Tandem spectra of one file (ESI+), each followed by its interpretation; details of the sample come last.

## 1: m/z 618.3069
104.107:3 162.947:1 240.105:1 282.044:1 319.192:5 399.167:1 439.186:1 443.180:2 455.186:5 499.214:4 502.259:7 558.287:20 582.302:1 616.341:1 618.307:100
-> Neutral losses: C2H4O2 to 558.287. Small ions: 104.107 C5H14NO+. Observed at 77 s.

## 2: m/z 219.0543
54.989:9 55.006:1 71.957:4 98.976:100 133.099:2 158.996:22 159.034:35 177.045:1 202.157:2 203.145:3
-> Likely metal adduct ion. Observed at 75 s.

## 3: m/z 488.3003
74.097:6 88.113:3 92.074:3 99.043:3 105.070:2 107.087:3 119.086:37[C9H11+] 133.065:55[C9H9O+] 135.078:7 141.090:5[C8H13O2+] 159.118:6[C12H15+] 177.125:7 187.111:5[C13H15O+] 231.101:30[C14H15O3+] 233.119:7[C14H17O3+] 249.112:76[C14H17O4+] 251.134:4 281.140:10[C15H21O5+] 291.157:10[C17H23O4+] 295.116:4[C15H19O6+] 309.168:26[C17H25O5+] 359.202:4[C25H27O2+] 383.181:4 393.369:5 407.377:2 410.228:2 415.210:50[C24H31O6+] 417.377:10 425.225:9 425.244:5 435.383:6 453.384:12 471.273:55[C28H39O6+] 471.328:10 471.351:4 488.299:100[precursor]
-> Tentative composition C28H42NO6+. Observed at 73 s.

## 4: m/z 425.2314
55.057:4 60.086:6 85.030:26 86.032:13 99.042:4 105.074:4 119.084:10 133.065:100[C9H9O+] 135.083:10 141.090:6 162.138:4 176.154:5 177.115:7 203.099:4 203.114:4 233.117:8[C14H17O3+] 239.148:5 244.918:5 249.110:5 291.158:46[C17H23O4+] 326.286:6 365.008:6 372.304:13 408.305:16 425.233:76[precursor]
-> Tentative composition C26H33O5+. A better scan would help confirm this. Observed at 76 s.

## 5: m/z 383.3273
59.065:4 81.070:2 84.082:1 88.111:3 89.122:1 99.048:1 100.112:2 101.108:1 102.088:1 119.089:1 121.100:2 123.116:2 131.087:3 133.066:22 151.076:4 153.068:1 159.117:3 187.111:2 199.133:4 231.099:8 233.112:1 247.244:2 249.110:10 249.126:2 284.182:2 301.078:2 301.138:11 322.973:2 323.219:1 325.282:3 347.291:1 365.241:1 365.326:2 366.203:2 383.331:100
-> Small ions: 159.117 C12H15+, 151.076 C9H11O2+, 131.087 C10H11+, 123.116 C9H15+, 101.108 C5H13N2+, 100.112 C6H14N+, 81.070 C6H9+. Observed at 73 s.

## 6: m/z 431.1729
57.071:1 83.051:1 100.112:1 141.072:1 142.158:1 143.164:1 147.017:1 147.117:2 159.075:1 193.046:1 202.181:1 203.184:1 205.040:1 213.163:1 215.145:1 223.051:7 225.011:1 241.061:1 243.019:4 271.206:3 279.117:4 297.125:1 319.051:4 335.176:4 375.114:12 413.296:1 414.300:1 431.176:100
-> Small ions: 147.117 C11H15+, 142.158 C9H20N+, 100.112 C6H14N+. Observed at 78 s.

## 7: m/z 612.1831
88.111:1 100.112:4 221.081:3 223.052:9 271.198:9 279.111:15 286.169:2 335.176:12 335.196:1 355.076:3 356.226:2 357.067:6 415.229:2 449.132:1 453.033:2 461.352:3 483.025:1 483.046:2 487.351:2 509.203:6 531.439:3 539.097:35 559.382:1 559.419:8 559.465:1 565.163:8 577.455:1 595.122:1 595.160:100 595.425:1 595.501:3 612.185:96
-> Neutral losses: NH3 to 595.160. Formula candidates: C26H34N3O12S+ 0.09. Observed at 75 s.

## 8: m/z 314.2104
88.112:2 91.054:5[C7H7+] 92.062:2 117.069:1 119.086:100[C9H11+] 121.102:1 149.026:4 150.028:3 161.099:3 163.105:2 191.104:3 205.084:1 214.153:1 235.150:2 246.145:2 249.162:10 261.164:6[C20H21+] 279.174:13[C20H23O+] 279.232:7 297.139:1 297.192:2 297.240:8 314.212:16[precursor]
-> Ion C20H28NO2+, likely [M+NH4]+ of C20H24O2; structure open. Observed at 78 s.

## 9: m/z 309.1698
84.084:4 89.059:2 105.071:6[C8H9+] 119.087:1 129.076:4 131.086:15[C10H11+] 133.065:100[C9H9O+] 135.082:4 135.117:3 140.052:6 142.077:1 143.161:3 145.103:7 147.121:9 151.099:3 152.101:2 157.104:5 159.078:6 159.091:3 159.118:19[C12H15+] 187.116:8 201.085:28 208.079:4 226.120:2 231.100:67 249.113:53[C14H17O4+] 267.145:16 267.164:9 280.139:8 291.245:6 292.248:6 292.262:26
-> Tentative composition C17H25O5+. A better scan would help confirm this. Observed at 73 s.

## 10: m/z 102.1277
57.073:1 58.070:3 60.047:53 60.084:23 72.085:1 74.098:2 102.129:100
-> Tentative composition C6H16N+. Observed at 75 s.

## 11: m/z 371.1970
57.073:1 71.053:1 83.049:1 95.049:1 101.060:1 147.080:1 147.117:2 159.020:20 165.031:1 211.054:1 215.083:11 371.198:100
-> Likely metal adduct ion. Observed at 76 s.

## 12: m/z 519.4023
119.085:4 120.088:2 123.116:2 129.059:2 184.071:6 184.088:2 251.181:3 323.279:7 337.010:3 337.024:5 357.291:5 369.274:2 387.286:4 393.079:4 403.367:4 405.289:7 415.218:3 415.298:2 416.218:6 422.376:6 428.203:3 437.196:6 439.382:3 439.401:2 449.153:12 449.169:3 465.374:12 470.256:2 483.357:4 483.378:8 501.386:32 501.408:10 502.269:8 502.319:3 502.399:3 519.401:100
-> Neutral losses: 3 H2O to 465.374. Small ions: 123.116 C9H15+. Observed at 74 s.

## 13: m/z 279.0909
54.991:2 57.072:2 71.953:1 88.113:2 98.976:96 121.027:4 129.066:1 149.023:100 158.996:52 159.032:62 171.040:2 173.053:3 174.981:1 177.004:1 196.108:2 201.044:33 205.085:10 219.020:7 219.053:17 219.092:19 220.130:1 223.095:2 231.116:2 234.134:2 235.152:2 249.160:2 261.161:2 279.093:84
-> Likely metal adduct ion. Observed at 76 s.

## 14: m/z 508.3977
133.101:5[C10H13+] 155.107:4 173.098:4 184.072:26[C9H12O4+•] 187.153:4 223.166:13 237.180:5 245.196:4 249.181:8 251.191:8 251.208:3 253.198:4 323.240:4 327.234:5 331.272:5 341.241:5 341.253:11 343.253:4 359.262:9 363.253:3 375.326:7[C25H43O2+] 377.269:33[C23H37O4+] 391.279:12 413.343:4[C28H45O2+] 419.341:4 427.352:7 427.372:4 437.337:15 437.355:4 455.341:13 455.361:18 463.232:7 473.360:100[C30H49O4+] 490.328:3 491.303:5 491.373:96[C30H51O5+]
-> Ion C30H54NO5+, likely [M+NH4]+ of C30H50O5; structure open. A better scan would help confirm this. Observed at 74 s.

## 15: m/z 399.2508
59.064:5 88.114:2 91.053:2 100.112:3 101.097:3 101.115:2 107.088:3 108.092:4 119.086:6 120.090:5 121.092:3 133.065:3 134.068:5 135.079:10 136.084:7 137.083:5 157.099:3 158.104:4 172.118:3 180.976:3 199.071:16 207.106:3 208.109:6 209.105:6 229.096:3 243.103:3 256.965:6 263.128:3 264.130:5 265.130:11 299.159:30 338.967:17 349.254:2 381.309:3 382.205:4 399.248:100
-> Tentative composition C18H40O7P+. Observed at 73 s.

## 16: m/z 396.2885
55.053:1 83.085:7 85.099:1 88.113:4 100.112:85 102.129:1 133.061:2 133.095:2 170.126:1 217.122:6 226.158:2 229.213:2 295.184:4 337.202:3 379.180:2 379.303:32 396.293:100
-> Small ions: 100.112 C6H14N+, 83.085 C6H11+. Observed at 76 s.

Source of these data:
Organism: Homo sapiens
Method: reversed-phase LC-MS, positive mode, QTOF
Treatment: rest
Clinical group: scleroderma, low risk of PAH
Material: plasma
Dataset: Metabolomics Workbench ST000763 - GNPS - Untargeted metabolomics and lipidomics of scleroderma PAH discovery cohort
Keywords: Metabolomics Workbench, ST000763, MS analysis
